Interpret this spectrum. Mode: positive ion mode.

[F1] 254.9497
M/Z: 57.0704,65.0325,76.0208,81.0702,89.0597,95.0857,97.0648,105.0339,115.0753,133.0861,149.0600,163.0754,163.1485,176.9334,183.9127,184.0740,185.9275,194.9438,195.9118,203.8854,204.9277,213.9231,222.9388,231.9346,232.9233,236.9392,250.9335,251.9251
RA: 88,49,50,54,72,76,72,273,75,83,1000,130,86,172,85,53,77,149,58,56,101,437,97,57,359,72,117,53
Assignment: Reads as inorganic or metal-containing ion. (p = 0.80). tR 577 s.

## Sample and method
Instrument: Q Exactive
Method: C18 positive mode DDA Q Exactive
Run type: blank
Data set: Maternal Infant Mouse Antibiotics
